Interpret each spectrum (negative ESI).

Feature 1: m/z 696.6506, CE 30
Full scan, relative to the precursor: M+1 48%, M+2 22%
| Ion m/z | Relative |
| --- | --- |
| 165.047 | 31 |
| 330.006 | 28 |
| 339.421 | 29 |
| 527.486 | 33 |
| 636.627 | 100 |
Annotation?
Ion formula probably C43H86NO5-. Much of the strong signal is not assigned to this ion. Retention 19.3 min.

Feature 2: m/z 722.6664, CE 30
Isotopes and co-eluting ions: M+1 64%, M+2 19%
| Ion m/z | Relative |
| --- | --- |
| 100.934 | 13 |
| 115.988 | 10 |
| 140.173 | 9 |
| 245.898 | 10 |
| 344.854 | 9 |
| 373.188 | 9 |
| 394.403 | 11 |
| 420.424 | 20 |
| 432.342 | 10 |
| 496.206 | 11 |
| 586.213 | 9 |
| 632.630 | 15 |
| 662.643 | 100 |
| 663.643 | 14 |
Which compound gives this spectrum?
Ion formula probably C45H88NO5-. A better scan would help confirm this. Retention 19.3 min.

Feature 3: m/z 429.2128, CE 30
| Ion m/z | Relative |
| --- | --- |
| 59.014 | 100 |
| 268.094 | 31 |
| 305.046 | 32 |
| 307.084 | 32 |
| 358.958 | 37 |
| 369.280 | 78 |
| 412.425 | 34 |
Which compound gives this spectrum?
Ion formula probably C21H33O9-. Another ion of the same compound would help confirm this. Much of the strong signal is not assigned to this ion. The spectrum may be mixed. Retention 19.3 min.

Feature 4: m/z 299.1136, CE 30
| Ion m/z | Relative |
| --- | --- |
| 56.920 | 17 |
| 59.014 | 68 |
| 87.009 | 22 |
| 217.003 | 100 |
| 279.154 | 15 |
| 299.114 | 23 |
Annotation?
Ion formula probably C14H19O7-. A better scan would help confirm this. The spectrum may be mixed. Retention 19.3 min.

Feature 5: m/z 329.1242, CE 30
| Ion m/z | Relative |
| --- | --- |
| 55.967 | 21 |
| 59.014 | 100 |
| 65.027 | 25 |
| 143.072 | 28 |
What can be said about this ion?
Ion formula probably C15H21O8-. A better scan would help confirm this. The spectrum may be mixed. Retention 19.3 min.
Annotated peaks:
143.072 C7H11O3- (loss of C8H10O5)
59.014 C2H3O2-

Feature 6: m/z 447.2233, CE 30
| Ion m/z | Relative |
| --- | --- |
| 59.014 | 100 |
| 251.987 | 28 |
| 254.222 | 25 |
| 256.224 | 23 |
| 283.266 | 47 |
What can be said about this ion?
Ion formula probably C21H35O10-. A better scan would help confirm this. The spectrum may be mixed. Retention 19.3 min.

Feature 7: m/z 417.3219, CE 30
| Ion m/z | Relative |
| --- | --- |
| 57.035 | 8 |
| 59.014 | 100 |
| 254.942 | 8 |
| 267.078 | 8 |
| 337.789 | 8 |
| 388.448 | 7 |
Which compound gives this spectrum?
Ion formula probably C23H45O6-. The spectrum may be mixed. Retention 19.3 min.
Annotated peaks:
59.014 C2H3O2-
57.035 C3H5O-

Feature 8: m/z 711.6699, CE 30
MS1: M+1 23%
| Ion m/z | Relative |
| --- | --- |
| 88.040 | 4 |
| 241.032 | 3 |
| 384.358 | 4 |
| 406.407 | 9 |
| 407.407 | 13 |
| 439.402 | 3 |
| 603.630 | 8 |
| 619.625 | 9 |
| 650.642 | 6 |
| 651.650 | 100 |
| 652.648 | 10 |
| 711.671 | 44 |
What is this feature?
The ion is C44H88NO5-. What was isolated is the M+1 isotope of that ion. Retention 19.3 min.

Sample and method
Source: Caenorhabditis elegans
Acquired on: Thermo Orbitrap ID-X Tribrid
Method: negative mode lipidomics, C18
Genotype: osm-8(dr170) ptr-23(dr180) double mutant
Time: day 1 adult
Medium: NGM plates with OP50, 51 mM NaCl
Material: whole worms (day 1 adults)
Sample: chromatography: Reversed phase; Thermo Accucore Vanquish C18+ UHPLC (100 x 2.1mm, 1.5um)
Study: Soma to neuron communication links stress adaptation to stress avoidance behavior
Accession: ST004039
